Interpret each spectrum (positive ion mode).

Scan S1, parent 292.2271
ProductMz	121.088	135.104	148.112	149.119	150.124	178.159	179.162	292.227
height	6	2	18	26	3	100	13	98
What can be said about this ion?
Best ion formula, uncertain: C18H30NO2+. Estimated probability 0.81. Observed at 785 s.
Fragment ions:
  292.227: precursor
  178.159: C12H20N+
  148.112: C10H14N+

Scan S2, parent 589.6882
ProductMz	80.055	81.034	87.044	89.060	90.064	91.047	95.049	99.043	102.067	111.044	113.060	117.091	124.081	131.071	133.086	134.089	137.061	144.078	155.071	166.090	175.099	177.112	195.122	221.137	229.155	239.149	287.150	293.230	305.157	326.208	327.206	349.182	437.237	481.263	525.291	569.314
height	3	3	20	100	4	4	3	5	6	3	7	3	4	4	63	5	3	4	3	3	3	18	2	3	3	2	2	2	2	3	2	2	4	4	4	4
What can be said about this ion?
By mass alone: 89.060 C4H9O2+, 87.044 C4H7O2+. Observed at 787 s.

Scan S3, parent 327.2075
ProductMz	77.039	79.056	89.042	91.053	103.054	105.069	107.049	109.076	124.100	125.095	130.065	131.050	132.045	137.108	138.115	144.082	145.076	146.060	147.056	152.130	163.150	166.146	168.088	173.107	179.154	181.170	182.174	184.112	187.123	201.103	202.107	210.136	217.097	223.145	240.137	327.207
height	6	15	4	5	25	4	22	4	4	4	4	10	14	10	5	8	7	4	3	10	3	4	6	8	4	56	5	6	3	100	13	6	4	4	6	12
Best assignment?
By mass alone: 137.108 C8H13N2+, 103.054 C8H7+, 79.056 C6H7+. Ranked ion formulas (unconfirmed): C20H27N2O2+ (92% of fragment height). Observed at 788 s.

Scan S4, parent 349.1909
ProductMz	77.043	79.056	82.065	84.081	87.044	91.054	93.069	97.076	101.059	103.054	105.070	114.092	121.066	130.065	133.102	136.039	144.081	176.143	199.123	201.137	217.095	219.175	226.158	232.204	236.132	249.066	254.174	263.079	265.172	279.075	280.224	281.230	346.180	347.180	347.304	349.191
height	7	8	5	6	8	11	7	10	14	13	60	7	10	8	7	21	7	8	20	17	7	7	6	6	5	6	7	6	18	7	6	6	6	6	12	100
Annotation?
By mass alone: 105.070 C8H9+, 91.054 C7H7+, 87.044 C4H7O2+, 84.081 C5H10N+, 82.065 C5H8N+, 79.056 C6H7+. Ranked ion formulas (unconfirmed): C22H25N2O2+ (87% of fragment height). Observed at 789 s.

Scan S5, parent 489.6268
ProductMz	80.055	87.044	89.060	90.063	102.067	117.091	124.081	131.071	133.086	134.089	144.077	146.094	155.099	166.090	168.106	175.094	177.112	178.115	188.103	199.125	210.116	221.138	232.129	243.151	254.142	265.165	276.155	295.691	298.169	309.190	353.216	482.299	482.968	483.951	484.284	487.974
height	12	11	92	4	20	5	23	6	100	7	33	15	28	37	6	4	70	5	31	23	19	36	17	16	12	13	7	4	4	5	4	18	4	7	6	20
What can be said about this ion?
By mass alone: 89.060 C4H9O2+, 87.044 C4H7O2+. Observed at 791 s.

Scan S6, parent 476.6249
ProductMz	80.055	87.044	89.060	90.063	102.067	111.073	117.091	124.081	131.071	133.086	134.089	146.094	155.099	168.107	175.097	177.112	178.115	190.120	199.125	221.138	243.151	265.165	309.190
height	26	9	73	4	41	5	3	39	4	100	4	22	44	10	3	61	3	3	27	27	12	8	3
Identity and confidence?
By mass alone: 89.060 C4H9O2+, 87.044 C4H7O2+. Observed at 792 s.

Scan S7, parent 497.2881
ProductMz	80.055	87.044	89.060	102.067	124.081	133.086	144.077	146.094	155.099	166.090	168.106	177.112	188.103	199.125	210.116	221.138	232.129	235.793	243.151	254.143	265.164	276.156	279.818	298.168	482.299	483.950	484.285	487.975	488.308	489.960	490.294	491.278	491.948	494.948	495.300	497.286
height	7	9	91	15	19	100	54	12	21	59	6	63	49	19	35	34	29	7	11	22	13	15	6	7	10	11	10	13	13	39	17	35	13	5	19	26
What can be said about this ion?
By mass alone: 89.060 C4H9O2+, 87.044 C4H7O2+. Ranked ion formulas (unconfirmed): C23H46O9P+ (79% of fragment height). Observed at 793 s.

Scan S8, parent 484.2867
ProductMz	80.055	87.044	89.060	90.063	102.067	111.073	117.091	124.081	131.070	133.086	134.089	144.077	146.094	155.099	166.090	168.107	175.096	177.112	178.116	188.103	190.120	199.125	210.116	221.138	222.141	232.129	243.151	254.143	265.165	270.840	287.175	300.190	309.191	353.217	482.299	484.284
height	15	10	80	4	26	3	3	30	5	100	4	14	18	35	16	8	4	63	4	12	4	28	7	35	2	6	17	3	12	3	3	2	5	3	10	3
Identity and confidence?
Likely [N-]=[N+]=NCCOCCOCCOCCOCCOCCOCCOCCOCCOCCO (C20H41N3O10, [M+H]+). Estimated probability 0.74. Observed at 793 s.
Structure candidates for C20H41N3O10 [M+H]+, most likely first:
  [N-]=[N+]=NCCOCCOCCOCCOCCOCCOCCOCCOCCOCCO (74%)
  something else (26%)
Fragment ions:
  484.284: precursor
  309.191: C14H29O7+ (*CCOCCOCCOCCOCCOCCOCCO)
  265.165: C12H25O6+ (*CCOCCOCCOCCOCCOCCO)
  243.151: C15H19N2O+
  232.129: C9H18N3O4+ (*COCCOCCOCCOCCN=[N+]=[N-])
  221.138: C10H21O5+ (*CCOCCOCCOCCOCCO)
  188.103: C7H14N3O3+ (*COCCOCCOCCN=[N+]=[N-])
  89.060: C4H9O2+ (*CCOCCO)
  87.044: C4H7O2+

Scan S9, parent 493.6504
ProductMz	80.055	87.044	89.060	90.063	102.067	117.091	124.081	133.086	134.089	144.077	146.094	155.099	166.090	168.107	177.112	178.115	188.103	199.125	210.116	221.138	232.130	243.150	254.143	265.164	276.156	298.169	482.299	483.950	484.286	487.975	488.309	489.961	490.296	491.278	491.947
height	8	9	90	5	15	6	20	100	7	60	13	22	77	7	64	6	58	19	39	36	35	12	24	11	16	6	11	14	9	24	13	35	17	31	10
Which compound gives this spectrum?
By mass alone: 89.060 C4H9O2+, 87.044 C4H7O2+. Observed at 794 s.

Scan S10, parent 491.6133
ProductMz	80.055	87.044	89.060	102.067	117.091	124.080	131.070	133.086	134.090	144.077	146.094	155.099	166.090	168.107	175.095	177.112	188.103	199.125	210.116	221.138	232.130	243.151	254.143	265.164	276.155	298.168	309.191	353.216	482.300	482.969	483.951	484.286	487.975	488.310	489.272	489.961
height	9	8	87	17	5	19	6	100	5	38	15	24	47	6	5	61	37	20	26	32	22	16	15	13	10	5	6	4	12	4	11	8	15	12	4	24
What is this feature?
By mass alone: 89.060 C4H9O2+, 87.044 C4H7O2+. Observed at 794 s.

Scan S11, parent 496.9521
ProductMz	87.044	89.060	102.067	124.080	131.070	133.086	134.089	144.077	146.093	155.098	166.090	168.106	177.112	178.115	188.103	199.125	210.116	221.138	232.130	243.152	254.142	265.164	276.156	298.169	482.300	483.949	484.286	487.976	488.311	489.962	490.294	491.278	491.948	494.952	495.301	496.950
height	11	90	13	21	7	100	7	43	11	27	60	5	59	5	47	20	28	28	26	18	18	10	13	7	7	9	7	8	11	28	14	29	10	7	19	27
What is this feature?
By mass alone: 89.060 C4H9O2+, 87.044 C4H7O2+. Observed at 796 s.

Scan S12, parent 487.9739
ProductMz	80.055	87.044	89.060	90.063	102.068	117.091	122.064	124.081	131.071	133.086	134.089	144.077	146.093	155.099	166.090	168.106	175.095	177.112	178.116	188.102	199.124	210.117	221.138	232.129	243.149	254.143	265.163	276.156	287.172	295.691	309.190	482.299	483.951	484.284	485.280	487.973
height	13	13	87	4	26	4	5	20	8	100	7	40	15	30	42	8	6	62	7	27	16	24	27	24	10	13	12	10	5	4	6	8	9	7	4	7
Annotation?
By mass alone: 89.060 C4H9O2+, 87.044 C4H7O2+. Observed at 797 s.

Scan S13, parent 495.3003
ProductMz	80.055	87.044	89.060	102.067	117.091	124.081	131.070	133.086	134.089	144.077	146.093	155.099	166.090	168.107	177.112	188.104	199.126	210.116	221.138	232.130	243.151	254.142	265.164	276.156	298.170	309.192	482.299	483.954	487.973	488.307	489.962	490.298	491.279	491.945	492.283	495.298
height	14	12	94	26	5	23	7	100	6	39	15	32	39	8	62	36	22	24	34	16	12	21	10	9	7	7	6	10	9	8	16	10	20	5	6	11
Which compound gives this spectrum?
By mass alone: 89.060 C4H9O2+, 87.044 C4H7O2+. Observed at 797 s.

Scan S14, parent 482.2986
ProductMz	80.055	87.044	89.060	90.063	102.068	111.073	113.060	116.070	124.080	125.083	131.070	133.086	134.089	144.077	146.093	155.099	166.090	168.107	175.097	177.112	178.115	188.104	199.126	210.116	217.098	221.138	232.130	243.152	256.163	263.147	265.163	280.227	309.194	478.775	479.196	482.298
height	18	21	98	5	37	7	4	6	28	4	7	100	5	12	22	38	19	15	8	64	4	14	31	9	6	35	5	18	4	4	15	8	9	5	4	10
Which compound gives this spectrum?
By mass alone: 116.070 C5H10NO2+, 89.060 C4H9O2+, 87.044 C4H7O2+. Observed at 798 s.

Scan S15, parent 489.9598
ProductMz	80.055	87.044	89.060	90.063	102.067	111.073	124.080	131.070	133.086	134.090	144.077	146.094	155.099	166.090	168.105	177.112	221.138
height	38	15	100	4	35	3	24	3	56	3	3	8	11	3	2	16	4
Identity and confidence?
By mass alone: 89.060 C4H9O2+, 87.044 C4H7O2+. Observed at 799 s.

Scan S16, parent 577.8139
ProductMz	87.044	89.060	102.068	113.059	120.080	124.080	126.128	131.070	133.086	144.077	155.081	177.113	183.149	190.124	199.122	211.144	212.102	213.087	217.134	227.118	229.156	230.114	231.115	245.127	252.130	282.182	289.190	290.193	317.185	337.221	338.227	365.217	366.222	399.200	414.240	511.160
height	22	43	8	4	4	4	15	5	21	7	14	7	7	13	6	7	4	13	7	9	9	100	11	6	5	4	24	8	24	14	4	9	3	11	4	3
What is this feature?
By mass alone: 126.128 C8H16N+, 89.060 C4H9O2+, 87.044 C4H7O2+. Observed at 799 s.

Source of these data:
Sample origin: Xenorhabdus eapokensis
Mass spectrometer: impact
Method: UPLC-ESI-qTOF Impact II, positive mode
Material: bacterial culture extract
Extract: n-butanol extract of XAD-16 resin
Data set: Xenorhabdus eapokensis
MassIVE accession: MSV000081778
